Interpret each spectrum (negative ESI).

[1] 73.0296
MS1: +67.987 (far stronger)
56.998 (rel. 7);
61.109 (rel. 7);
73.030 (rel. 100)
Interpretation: Composition C3H5O2-; not identified further. This scan alone may not settle the call. Eluted at 9.3 min. Collision energy 77.

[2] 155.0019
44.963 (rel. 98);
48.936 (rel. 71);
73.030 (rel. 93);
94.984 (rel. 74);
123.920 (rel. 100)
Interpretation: Ion formula probably C3H7O5S-. Some main peaks are unassigned, so the spectrum may be mixed. Eluted at 9.3 min. Collision energy 77.

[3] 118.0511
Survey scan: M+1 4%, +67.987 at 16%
74.025 (rel. 100) "C2H4NO2- (C2H4O lost)";
118.051 (rel. 19) "C4H8NO3- (precursor)"
Interpretation: Ion C4H8NO3-, likely [M-H]- of C4H9NO3; structure open. This scan alone may not settle the call. Eluted at 9.3 min. Collision energy 77.
Structure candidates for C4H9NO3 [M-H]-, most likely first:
  threonine, CC(O)C(N)C(=O)O: 0.32
  O-methylserine, COCC(N)C(=O)O: 0.05
  none of these: 0.63

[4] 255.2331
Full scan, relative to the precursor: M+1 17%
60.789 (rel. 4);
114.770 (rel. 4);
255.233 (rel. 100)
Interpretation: Ion formula probably C16H31O2-. This scan alone may not settle the call. Eluted at 9.3 min. Collision energy 77.

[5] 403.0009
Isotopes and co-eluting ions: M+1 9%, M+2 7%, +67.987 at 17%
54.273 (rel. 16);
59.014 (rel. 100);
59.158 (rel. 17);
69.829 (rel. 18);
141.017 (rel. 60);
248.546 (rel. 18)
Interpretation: Likely salt cluster ion: C8H15O12PNa3-. Eluted at 9.3 min. Collision energy 77.

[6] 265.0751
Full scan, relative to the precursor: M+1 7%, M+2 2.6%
59.014 (rel. 100) "C2H3O2-";
87.599 (rel. 8);
90.609 (rel. 7);
129.373 (rel. 7);
180.220 (rel. 9)
Interpretation: Ion C10H17O6S-, likely [M-H]- of C10H18O6S; structure open. This scan alone may not settle the call. Eluted at 9.3 min. Collision energy 77.

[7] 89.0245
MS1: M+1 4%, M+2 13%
43.019 (rel. 49) "C2H3O- (CH2O2 lost)";
44.949 (rel. 7);
89.025 (rel. 100) "C3H5O3- (precursor)"
Interpretation: Composition C3H5O3-; not identified further. Eluted at 9.4 min. Collision energy 77.

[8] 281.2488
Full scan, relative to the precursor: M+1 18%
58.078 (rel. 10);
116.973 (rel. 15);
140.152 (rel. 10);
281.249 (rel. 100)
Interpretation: Composition C18H33O2-; not identified further. Eluted at 9.3 min. Collision energy 77.

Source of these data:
Organism: Escherichia coli
Mass spectrometer: Thermo Orbitrap Exploris 240
Preparation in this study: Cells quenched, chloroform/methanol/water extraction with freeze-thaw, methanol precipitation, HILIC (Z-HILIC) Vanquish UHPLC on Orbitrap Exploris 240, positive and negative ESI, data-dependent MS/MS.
Dose: 4x MIC
Strain: clinical isolate
Time: 2 h
Material: bacterial cell pellet
Data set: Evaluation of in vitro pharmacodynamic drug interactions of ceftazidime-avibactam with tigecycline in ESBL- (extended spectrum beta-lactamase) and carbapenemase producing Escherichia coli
